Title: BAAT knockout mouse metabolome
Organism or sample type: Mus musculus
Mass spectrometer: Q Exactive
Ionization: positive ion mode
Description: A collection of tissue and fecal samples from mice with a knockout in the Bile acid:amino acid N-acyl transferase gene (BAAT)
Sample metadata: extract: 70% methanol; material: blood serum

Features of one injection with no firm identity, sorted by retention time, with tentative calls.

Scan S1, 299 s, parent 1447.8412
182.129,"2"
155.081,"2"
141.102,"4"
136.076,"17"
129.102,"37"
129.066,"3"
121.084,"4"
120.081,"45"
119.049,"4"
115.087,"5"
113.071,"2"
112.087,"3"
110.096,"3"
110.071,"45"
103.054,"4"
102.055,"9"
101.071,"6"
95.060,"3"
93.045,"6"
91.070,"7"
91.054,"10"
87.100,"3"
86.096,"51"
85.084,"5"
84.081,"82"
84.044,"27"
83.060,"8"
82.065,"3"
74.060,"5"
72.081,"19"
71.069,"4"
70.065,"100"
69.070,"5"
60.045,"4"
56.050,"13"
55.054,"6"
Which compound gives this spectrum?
Small ions: 136.076 C8H10NO+, 129.102 C6H13N2O+, 120.081 C8H10N+, 115.087 C5H11N2O+, 110.071 C5H8N3+, 102.055 C4H8NO2+, 101.071 C4H9N2O+, 93.045 C5H5N2+, 91.054 C7H7+, 86.096 C5H12N+, 84.081 C5H10N+, 84.044 C4H6NO+, 83.060 C4H7N2+, 72.081 C4H10N+, 70.065 C4H8N+, 56.050 C3H6N+, 55.054 C4H7+.

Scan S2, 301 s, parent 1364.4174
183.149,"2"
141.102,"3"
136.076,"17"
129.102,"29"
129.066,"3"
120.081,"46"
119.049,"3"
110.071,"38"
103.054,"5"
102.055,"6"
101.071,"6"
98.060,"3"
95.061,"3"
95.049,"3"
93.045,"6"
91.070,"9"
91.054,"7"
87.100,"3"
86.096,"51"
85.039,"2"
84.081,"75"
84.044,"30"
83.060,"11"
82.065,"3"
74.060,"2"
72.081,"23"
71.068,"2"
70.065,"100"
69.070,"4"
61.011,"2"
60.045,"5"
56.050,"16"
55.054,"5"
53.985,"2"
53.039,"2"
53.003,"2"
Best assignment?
Small ions: 136.076 C8H10NO+, 129.102 C6H13N2O+, 120.081 C8H10N+, 110.071 C5H8N3+, 103.054 C8H7+, 102.055 C4H8NO2+, 101.071 C4H9N2O+, 93.045 C5H5N2+, 91.054 C7H7+, 86.096 C5H12N+, 84.081 C5H10N+, 84.044 C4H6NO+, 83.060 C4H7N2+, 72.081 C4H10N+, 70.065 C4H8N+, 56.050 C3H6N+, 55.054 C4H7+.

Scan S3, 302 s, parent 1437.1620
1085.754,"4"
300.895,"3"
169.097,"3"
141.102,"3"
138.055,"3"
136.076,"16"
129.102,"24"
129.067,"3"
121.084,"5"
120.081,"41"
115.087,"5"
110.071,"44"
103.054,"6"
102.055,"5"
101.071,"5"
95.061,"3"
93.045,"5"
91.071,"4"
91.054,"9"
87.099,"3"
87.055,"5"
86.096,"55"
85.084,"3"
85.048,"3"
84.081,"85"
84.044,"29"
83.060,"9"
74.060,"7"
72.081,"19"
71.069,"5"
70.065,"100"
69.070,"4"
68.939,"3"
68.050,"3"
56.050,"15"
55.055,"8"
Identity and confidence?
Small ions: 136.076 C8H10NO+, 129.102 C6H13N2O+, 120.081 C8H10N+, 115.087 C5H11N2O+, 110.071 C5H8N3+, 103.054 C8H7+, 91.054 C7H7+, 86.096 C5H12N+, 84.081 C5H10N+, 84.044 C4H6NO+, 83.060 C4H7N2+, 74.060 C3H8NO+, 72.081 C4H10N+, 70.065 C4H8N+, 56.050 C3H6N+, 55.055 C4H7+.
